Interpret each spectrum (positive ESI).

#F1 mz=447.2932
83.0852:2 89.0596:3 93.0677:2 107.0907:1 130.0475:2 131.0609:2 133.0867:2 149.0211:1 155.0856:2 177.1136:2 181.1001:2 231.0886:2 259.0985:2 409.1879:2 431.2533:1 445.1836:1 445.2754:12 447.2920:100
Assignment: Tentative composition C21H44NaO8+. Another ion of the same compound would help confirm this. tR 2.8 min.

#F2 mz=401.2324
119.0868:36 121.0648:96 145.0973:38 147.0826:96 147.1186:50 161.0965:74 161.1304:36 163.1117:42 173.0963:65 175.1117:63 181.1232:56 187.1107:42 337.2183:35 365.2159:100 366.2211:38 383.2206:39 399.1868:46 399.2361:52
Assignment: C24H33O5+; most likely C24H32O5 as [M+H]+. No structure assigned. tR 2.9 min.

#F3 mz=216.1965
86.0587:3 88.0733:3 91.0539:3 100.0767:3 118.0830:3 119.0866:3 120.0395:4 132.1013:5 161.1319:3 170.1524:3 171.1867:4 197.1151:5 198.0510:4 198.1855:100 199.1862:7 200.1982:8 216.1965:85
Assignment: Ion formula C12H26NO2+; adduct and structure open. A better scan would help confirm this. (p = 0.93). tR 2.7 min.
Annotated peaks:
  132.1013 C6H14NO2+
  198.1855 C12H24NO+
  216.1965 precursor

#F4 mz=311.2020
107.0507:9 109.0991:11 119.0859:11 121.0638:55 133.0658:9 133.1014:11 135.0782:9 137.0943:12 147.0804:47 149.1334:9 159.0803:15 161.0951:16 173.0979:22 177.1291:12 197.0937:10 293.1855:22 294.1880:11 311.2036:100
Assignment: By mass alone: 133.1014 C10H13+, 119.0859 C9H11+. tR 3.0 min.

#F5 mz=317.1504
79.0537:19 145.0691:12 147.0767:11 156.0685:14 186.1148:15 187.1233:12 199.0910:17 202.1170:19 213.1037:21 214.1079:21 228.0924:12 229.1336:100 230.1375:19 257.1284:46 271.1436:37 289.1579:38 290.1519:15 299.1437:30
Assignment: C17H21N2O4+; most likely C17H20N2O4 as [M+H]+. No structure assigned. (p = 0.88). tR 3.0 min.
Annotated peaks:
  79.0537 C6H7+
  147.0767 C5H11N2O3+
  156.0685 C10H8N2+•
  186.1148 C12H14N2+•
  187.1233 C12H15N2+
  214.1079 C10H16NO4+
  229.1336 C14H17N2O+
  257.1284 C15H17N2O2+
  271.1436 C16H19N2O2+

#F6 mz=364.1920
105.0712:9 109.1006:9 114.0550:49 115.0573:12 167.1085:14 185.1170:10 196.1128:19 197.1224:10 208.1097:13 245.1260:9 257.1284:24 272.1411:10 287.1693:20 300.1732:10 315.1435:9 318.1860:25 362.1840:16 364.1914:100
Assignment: Tentative composition C23H26NO3+. tR 2.8 min.

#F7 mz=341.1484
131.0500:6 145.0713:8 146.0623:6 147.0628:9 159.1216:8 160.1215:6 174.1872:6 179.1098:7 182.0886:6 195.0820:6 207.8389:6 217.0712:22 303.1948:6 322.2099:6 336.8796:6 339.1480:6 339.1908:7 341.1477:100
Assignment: Ion formula C17H22N2NaO4+; adduct and structure open. Another ion of the same compound would help confirm this. tR 2.7 min.

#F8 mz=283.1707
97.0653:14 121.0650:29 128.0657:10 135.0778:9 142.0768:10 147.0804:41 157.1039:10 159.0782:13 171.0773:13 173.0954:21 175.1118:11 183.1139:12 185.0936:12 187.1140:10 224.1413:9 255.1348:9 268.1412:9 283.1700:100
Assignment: Tentative composition C19H23O2+. tR 2.7 min.

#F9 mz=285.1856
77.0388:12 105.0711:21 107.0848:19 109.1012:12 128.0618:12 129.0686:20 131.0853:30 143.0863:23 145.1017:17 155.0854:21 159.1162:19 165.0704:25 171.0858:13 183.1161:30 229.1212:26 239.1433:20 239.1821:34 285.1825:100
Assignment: Losses from the precursor: C2H6O to 239.1433. By mass alone: 159.1162 C12H15+, 155.0854 C12H11+, 145.1017 C11H13+, 143.0863 C11H11+, 131.0853 C10H11+, 109.1012 C8H13+, 107.0848 C8H11+, 77.0388 C6H5+. tR 2.7 min.

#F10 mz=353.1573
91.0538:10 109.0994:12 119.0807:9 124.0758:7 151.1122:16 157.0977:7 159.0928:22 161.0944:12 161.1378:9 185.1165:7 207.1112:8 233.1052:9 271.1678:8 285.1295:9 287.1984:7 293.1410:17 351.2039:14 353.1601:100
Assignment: By mass alone: 151.1122 C10H15O+, 124.0758 C7H10NO+, 119.0807 C4H11N2O2+, 91.0538 C7H7+. tR 2.9 min.

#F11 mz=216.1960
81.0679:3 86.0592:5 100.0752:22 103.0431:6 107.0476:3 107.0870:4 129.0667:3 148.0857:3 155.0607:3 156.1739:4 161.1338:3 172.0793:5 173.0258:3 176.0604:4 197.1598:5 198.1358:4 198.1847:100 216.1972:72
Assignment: Losses from the precursor: H2O to 198.1847. Ranked ion formulas (unconfirmed): C12H26NO2+ (41% of fragment height). Top candidate: [M+H]+ of C12H25NO2. Under C12H26NO2+: peaks explained: 198.1847 C12H24NO+, 100.0752 C5H10NO+, 86.0592 C4H8NO+. tR 2.7 min.

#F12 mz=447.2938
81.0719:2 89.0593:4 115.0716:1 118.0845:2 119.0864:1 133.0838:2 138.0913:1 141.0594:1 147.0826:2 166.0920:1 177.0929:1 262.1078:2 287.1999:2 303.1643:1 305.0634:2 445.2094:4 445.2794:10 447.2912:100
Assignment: Tentative composition C21H44NaO8+. Another ion of the same compound would help confirm this. tR 2.8 min.

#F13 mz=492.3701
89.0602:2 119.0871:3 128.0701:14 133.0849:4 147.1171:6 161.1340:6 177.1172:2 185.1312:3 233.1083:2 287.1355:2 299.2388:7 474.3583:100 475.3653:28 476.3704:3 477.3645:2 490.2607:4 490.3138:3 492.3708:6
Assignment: C29H50NO5+; most likely C29H49NO5 as [M+H]+. No structure assigned. Class: Steroids and steroid derivatives. (p = 0.87). tR 2.9 min.
Annotated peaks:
  128.0701 C6H10NO2+
  147.1171 C11H15+
  474.3583 C29H48NO4+
  475.3653 C29H49NO4+•
  492.3708 precursor

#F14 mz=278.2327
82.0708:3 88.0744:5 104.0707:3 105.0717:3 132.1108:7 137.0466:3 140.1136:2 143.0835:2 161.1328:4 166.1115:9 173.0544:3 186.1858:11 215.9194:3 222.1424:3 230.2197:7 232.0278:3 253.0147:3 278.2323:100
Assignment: Ion formula C14H32NO4+; adduct and structure open. A better scan would help confirm this. tR 2.8 min.

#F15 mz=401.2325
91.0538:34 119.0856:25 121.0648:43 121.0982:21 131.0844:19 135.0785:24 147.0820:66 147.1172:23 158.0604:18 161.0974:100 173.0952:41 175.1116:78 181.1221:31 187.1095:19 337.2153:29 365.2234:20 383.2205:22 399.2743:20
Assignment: Losses from the precursor: H2O to 383.2205, CH2O2 + H2O to 337.2153. By mass alone: 147.1172 C11H15+, 119.0856 C9H11+, 91.0538 C7H7+. tR 2.9 min.

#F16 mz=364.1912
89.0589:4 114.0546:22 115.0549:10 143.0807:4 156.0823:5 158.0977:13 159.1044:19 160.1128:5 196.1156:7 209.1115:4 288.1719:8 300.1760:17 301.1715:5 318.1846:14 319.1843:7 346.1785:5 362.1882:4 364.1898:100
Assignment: Tentative composition C23H26NO3+. (p = 0.82). tR 2.7 min.
Annotated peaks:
  114.0546 C5H8NO2+
  159.1044 C11H13N+•
  160.1128 C11H14N+
  300.1760 C22H22N+
  318.1846 C22H24NO+
  346.1785 C23H24NO2+

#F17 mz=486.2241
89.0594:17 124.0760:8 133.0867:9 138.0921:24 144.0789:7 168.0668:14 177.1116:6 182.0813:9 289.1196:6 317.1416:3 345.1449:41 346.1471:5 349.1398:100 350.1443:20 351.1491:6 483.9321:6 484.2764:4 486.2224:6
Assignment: By mass alone: 138.0921 C8H12NO+, 133.0867 C6H13O3+, 124.0760 C7H10NO+, 89.0594 C4H9O2+. tR 2.7 min.

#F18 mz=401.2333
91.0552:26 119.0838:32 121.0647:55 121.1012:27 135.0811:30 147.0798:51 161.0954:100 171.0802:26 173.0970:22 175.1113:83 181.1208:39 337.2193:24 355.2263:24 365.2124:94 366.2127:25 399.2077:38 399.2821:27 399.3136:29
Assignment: Losses from the precursor: 2 H2O to 365.2124, CH2O2 to 355.2263. By mass alone: 135.0811 C9H11O+, 121.1012 C9H13+. tR 2.9 min.

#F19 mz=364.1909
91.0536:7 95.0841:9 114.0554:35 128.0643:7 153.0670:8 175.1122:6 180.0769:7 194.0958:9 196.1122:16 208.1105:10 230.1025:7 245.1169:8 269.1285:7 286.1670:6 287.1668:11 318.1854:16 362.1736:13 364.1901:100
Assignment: Tentative composition C23H26NO3+. tR 2.9 min.

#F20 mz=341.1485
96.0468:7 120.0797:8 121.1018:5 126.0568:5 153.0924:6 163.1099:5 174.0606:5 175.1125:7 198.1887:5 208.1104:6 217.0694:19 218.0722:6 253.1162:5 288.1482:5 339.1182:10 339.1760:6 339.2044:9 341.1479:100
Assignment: Tentative composition C17H22N2NaO4+. Another ion of the same compound would help confirm this. tR 2.6 min.

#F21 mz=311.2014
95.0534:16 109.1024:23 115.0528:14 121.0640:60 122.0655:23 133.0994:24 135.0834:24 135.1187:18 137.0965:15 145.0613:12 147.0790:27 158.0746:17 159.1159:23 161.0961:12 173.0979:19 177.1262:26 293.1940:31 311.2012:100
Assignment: Ion formula C21H27O2+; adduct and structure open. tR 3.0 min.

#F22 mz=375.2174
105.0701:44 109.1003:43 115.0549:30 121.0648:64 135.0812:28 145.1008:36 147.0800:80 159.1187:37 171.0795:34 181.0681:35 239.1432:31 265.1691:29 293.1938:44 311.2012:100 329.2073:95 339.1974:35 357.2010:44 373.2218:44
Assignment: C22H31O5+; most likely C22H30O5 as [M+H]+. No structure assigned. tR 2.8 min.

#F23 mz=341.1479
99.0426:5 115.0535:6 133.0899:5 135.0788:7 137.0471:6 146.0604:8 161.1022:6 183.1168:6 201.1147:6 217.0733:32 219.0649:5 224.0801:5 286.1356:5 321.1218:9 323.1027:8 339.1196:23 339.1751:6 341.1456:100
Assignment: C17H22N2NaO4+; most likely C17H22N2O4 as [M+Na]+. No structure assigned. Another ion of the same compound would help confirm this. (p = 0.89). tR 2.6 min.
Annotated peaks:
  115.0535 C9H7+
  135.0788 C7H12NaO+
  137.0471 C7H7NO2+•
  146.0604 C9H8NO+
  183.1168 C14H15+
  201.1147 C13H15NO+•
  217.0733 C12H11NO3+•
  219.0649 C12H11O4+
  341.1456 precursor

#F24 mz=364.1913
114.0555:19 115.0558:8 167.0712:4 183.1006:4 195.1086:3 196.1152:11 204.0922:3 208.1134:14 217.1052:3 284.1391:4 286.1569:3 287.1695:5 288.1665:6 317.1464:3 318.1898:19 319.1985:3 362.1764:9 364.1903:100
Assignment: Tentative composition C23H26NO3+. tR 2.9 min.

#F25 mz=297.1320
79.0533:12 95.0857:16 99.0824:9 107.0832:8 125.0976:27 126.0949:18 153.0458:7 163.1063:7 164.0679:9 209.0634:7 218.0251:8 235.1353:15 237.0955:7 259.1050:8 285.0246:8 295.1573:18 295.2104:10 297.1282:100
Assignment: By mass alone: 95.0857 C7H11+, 79.0533 C6H7+. tR 2.9 min.

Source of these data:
Sample origin: Homo sapiens
Instrument: maXis
Sample: material: feces (swab extract); extract: 90% ethanol; method: RP C18 LC-MS/MS positive, maXis qTOF
Data set: AMG 500 antibiotics 09222016
